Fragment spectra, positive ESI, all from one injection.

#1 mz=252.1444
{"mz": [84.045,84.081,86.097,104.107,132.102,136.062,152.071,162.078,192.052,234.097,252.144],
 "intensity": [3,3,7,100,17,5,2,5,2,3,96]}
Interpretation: Ion C10H22NO6+, likely [M]+ of C10H22NO6; structure open. (p = 0.77). Eluted at 0.7 min.
Assigned peaks: 86.097 C5H12N+ | 104.107 C5H14NO+ | 132.102 C6H14NO2+ | 252.144 C10H22NO6+ precursor
Chance of each structure for C10H22NO6 [M]+: C[N+](C)(C)CCOC(=O)C(O)C(O)C(O)CO (in silico): 0.20 | other: 0.80

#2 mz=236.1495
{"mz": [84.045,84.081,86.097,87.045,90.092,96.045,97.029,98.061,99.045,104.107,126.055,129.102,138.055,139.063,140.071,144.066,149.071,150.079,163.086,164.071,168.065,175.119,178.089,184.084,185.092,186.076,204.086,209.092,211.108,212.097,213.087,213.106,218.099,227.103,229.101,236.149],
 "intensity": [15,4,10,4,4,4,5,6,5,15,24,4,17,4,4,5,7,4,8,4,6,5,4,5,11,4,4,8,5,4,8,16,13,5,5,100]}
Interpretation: Neutral losses: C5H8O4 to 104.107, C6H10O4 to 90.092. Small ions: 129.102 C6H13N2O+, 104.107 C5H14NO+, 90.092 C4H12NO+, 87.045 C4H7O2+, 86.097 C5H12N+. Possible markers: 104.107 (choline), 86.097 (leucine or isoleucine immonium). Eluted at 0.7 min.

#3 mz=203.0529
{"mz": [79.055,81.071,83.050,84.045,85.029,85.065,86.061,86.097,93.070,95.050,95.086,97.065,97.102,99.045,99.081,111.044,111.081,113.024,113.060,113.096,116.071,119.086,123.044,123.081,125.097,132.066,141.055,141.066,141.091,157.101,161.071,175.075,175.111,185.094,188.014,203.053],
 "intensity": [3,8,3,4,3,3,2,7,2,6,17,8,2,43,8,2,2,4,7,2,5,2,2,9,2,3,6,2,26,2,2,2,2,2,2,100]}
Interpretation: Small ions: 84.045 C4H6NO+, 79.055 C6H7+. Eluted at 0.7 min.

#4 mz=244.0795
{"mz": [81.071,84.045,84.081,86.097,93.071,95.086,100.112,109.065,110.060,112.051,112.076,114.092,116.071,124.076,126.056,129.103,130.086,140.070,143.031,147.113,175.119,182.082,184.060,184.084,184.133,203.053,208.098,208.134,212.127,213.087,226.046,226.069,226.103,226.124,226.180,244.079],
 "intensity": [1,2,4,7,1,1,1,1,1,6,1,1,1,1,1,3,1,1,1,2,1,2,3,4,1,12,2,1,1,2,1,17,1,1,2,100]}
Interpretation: Best ion formula, uncertain: C8H15NNaO6+. A better scan would help confirm this. (p = 0.85). Eluted at 0.8 min.
Assigned peaks: 81.071 C6H9+ | 84.045 C4H6NO+ | 84.081 C5H10N+ | 86.097 C5H12N+ | 93.071 C7H9+ | 95.086 C7H11+ | 109.065 C7H9O+ | 110.060 C6H8NO+ | 112.076 C6H10NO+ | 114.092 C6H12NO+ | 116.071 C5H10NO2+ | 124.076 C7H10NO+ | 126.056 C6H8NO2+ | 130.086 C6H12NO2+ | 140.070 C7H10NO2+ | 143.031 C4H8NaO4+ | 203.053 C6H12NaO6+ loss of C2H3N | 226.069 C8H13NNaO5+ loss of H2O | 244.079 C8H15NNaO6+ precursor

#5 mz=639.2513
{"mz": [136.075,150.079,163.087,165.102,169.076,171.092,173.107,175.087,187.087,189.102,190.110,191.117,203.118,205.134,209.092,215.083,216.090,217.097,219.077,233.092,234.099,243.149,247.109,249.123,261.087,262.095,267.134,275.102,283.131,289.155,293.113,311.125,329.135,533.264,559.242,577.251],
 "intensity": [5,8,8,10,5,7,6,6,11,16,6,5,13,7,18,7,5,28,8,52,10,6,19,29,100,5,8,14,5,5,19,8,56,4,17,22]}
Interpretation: Small ions: 173.107 C11H13N2+, 171.092 C11H11N2+, 165.102 C9H13N2O+, 136.075 C8H10NO+. Eluted at 0.8 min.

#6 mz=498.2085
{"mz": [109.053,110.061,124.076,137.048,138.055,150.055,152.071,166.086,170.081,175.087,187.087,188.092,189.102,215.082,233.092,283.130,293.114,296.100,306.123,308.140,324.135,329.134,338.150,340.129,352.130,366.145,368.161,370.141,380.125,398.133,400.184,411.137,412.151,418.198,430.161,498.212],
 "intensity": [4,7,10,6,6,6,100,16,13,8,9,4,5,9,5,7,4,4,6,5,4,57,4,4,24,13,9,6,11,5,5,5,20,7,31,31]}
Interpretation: Tentative formulas, best first: C22H32N3O10+ (score 0.80, explains 97%). Top candidate: [M+H]+ of C22H31N3O10. Under C22H32N3O10+: fragment formulas: 430.161 C21H24N3O7+, 418.198 C21H28N3O6+, 412.151 C21H22N3O6+, 380.125 C20H18N3O5+, 370.141 C19H20N3O5+, 368.161 C20H22N3O4+, 366.145 C20H20N3O4+, 352.130 C19H18N3O4+, 329.134 C14H21N2O7+, 293.114 C14H17N2O5+, 283.130 C13H19N2O5+, 233.092 C12H13N2O3+, 215.082 C12H11N2O2+, 189.102 C11H13N2O+, 187.087 C11H11N2O+, 175.087 C10H11N2O+, 170.081 C8H12NO3+, 166.086 C9H12NO2+, 152.071 C8H10NO2+, 150.055 C8H8NO2+, 138.055 C7H8NO2+, 124.076 C7H10NO+, 110.061 C6H8NO+. Eluted at 0.8 min.

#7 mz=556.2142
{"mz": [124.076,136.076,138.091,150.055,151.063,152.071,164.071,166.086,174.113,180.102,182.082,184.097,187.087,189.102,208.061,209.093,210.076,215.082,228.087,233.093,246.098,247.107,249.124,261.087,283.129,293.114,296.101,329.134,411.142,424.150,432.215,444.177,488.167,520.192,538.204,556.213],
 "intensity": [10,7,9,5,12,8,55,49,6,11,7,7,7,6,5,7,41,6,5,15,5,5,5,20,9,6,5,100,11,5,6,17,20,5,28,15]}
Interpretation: Neutral losses: H2O to 538.204. Small ions: 174.113 C8H16NO3+, 152.071 C8H10NO2+, 138.091 C8H12NO+, 136.076 C8H10NO+, 124.076 C7H10NO+. Tentative formulas, best first: C24H34N3O12+ (score 0.27, explains 100%). Eluted at 0.8 min.

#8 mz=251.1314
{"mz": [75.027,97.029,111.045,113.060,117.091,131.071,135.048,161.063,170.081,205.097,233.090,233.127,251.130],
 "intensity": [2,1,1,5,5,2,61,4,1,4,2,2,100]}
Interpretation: Tentative formulas, best first: C11H23O4S+ (score 0.65, explains 56%). Top candidate: [M+H]+ of C11H22O4S. Under C11H23O4S+: peaks explained: 161.063 C7H13O2S+, 135.048 C5H11O2S+, 117.091 C6H13O2+, 113.060 C6H9O2+. Eluted at 0.8 min.

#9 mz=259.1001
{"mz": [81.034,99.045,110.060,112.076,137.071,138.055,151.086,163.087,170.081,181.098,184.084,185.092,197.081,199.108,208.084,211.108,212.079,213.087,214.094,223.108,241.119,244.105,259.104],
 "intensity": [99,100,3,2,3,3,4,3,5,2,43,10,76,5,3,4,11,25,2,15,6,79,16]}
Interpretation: Small ions: 99.045 C5H7O2+, 81.034 C5H5O+. Eluted at 0.9 min.

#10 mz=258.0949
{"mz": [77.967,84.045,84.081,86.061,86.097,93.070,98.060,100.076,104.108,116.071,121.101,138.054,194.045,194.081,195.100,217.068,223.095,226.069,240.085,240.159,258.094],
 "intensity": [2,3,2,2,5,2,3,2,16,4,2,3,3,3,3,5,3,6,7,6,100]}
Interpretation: Best ion formula, uncertain: C9H17NNaO6+. (p = 0.64). Eluted at 0.9 min.
Assigned peaks: 84.045 C4H6NO+ | 84.081 C5H10N+ | 86.061 C4H8NO+ | 86.097 C5H12N+ | 93.070 C7H9+ | 98.060 C5H8NO+ | 100.076 C5H10NO+ | 104.108 C5H14NO+ | 116.071 C5H10NO2+ | 121.101 C9H13+ | 217.068 C7H14NaO6+ loss of C2H3N | 226.069 C8H13NNaO5+ loss of CH4O | 240.085 C9H15NNaO5+ loss of H2O | 258.094 C9H17NNaO6+ precursor
Chance of each structure for C9H17NO6 [M+Na]+: Methyl 2-acetamido-2-deoxy-glucopyranoside, COC1OC(CO)C(O)C(O)C1NC(C)=O: 0.27 | COC1C(O)C(CO)OC(O)C1NC(C)=O: 0.04 | other: 0.69

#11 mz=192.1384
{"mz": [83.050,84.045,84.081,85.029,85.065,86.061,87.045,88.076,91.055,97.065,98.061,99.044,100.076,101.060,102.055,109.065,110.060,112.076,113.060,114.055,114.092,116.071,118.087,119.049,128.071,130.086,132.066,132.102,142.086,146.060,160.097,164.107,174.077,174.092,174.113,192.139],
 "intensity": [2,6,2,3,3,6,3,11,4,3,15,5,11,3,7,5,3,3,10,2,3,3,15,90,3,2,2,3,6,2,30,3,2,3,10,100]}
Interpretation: [M+H]+ of C12H17NO; a weak lead is DEET, CCN(CC)C(=O)c1cccc(C)c1 or something close to it. (p = 0.58). Eluted at 0.9 min.
Assigned peaks: 84.045 C4H6NO+ | 86.061 C4H8NO+ | 88.076 C4H10NO+ | 91.055 C7H7+ | 98.061 C5H8NO+ loss of C7H10 | 100.076 C5H10NO+ loss of C7H8 | 109.065 C7H9O+ loss of C5H9N | 119.049 C8H7O+ loss of C4H11N | 192.139 C12H18NO+ precursor
Chance of each structure for C12H17NO [M+H]+: DEET, CCN(CC)C(=O)c1cccc(C)c1: 0.13 | other: 0.87

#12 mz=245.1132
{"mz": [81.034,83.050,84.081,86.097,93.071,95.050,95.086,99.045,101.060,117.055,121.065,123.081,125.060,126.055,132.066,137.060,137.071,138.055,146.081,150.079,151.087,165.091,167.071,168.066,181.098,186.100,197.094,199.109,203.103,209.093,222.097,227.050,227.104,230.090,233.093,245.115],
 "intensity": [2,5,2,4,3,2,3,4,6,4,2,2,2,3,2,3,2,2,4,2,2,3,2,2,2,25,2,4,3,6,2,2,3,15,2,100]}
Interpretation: Likely palythine, COC1C(=N)CC(O)(CO)CC1=NCC(=O)O (C10H16N2O5, [M+H]+). (p = 0.75). Eluted at 0.9 min.
Assigned peaks: 81.034 C5H5O+ | 83.050 C5H7O+ | 84.081 C5H10N+ | 86.097 C5H12N+ | 93.071 C7H9+ | 95.050 C6H7O+ | 95.086 C7H11+ | 99.045 C5H7O2+ | 101.060 C5H9O2+ | 117.055 C5H9O3+ | 121.065 C8H9O+ | 123.081 C8H11O+ | 125.060 C7H9O2+ | 126.055 C6H8NO2+ | 132.066 C5H10NO3+ | 137.060 C8H9O2+ | 137.071 C7H9N2O+ | 138.055 C7H8NO2+ | 146.081 C6H12NO3+ loss of C4H5NO2 | 151.087 C8H11N2O+ loss of C2H6O4 | 167.071 C9H11O3+ loss of CH6N2O2 | 168.066 C8H10NO3+ loss of C2H7NO2 | 181.098 C9H13N2O2+ loss of CH2O2 + H2O | 203.103 C8H15N2O4+ loss of C2H2O | 209.093 C10H13N2O3+ loss of 2 H2O | 230.090 C9H14N2O5+• | 245.115 C10H17N2O5+ precursor
Chance of each structure for C10H16N2O5 [M+H]+: palythine, COC1C(=N)CC(O)(CO)CC1=NCC(=O)O: 0.75 | 5,6-dihydrothymidine, CC1CN(C2CC(O)C(CO)O2)C(=O)N=C1O: 0.10 | other: 0.15

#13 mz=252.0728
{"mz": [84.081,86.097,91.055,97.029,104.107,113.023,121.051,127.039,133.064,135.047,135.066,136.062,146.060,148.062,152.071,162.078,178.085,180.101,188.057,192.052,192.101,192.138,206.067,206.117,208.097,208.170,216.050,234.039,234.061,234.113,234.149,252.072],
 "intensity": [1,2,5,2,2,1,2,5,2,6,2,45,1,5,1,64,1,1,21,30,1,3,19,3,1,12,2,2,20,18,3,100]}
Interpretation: Likely 2-(9H-purin-6-ylamino)butanedioic acid, O=C(O)CC(Nc1ncnc2[nH]cnc12)C(=O)O (C9H9N5O4, [M+H]+). Class: Carboxylic acids and derivatives. (p = 0.71). Eluted at 1.0 min.
Assigned peaks: 127.039 C6H7O3+ | 136.062 C5H6N5+ protonated adenine | 148.062 C6H6N5+ | 162.078 C7H8N5+ loss of C2H2O4 | 188.057 C8H6N5O+ loss of CH2O2 + H2O | 192.052 C7H6N5O2+ (*C(Nc1ncnc2[nH]cnc12)C(=O)O) | 206.067 C8H8N5O2+ loss of CH2O2 | 252.072 C9H10N5O4+ precursor
Chance of each structure for C9H9N5O4 [M+H]+: 2-(9H-purin-6-ylamino)butanedioic acid, O=C(O)CC(Nc1ncnc2[nH]cnc12)C(=O)O: 0.71 | other: 0.29

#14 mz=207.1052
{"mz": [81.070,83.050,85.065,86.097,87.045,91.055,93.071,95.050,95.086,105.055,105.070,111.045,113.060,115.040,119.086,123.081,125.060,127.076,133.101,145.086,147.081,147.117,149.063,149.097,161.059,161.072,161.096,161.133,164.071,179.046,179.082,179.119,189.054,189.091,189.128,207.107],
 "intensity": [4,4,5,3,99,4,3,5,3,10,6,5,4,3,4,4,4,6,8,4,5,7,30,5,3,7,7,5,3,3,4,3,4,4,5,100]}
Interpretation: Tentative formulas, best first: C9H19O3S+ (score 0.83, explains 66%). Top candidate: [M+H]+ of C9H18O3S. Under C9H19O3S+: fragment formulas: 149.063 C6H13O2S+, 145.086 C7H13O3+, 127.076 C7H11O2+, 123.081 C8H11O+, 119.086 C9H11+, 113.060 C6H9O2+, 111.045 C6H7O2+, 105.070 C8H9+, 105.055 C4H9O3+, 95.050 C6H7O+, 87.045 C4H7O2+, 85.065 C5H9O+, 81.070 C6H9+. Eluted at 1.0 min.

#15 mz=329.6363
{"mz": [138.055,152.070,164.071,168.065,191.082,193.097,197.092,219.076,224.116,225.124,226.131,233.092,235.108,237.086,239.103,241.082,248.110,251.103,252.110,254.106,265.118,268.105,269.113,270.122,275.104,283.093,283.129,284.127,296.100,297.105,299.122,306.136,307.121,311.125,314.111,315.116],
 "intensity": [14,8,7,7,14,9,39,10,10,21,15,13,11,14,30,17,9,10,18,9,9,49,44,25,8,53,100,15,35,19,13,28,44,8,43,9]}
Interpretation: Unknown. Eluted at 1.0 min.

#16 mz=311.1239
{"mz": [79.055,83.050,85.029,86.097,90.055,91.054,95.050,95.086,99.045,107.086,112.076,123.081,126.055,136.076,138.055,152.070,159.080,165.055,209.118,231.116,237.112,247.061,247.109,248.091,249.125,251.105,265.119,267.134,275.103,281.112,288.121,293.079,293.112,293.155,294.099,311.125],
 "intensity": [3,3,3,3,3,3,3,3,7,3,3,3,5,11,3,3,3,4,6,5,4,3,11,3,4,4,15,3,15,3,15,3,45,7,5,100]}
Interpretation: Ion C14H19N2O6+, likely [M+H]+ of C14H18N2O6; structure open. Eluted at 1.1 min.

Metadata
Source given for the study: environmental samples
Acquired on: Q Exactive
Preparation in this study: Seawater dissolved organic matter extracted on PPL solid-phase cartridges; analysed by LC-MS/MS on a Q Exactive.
Setting: coastal survey (SMART)
Extract: PPL solid phase extraction
Material: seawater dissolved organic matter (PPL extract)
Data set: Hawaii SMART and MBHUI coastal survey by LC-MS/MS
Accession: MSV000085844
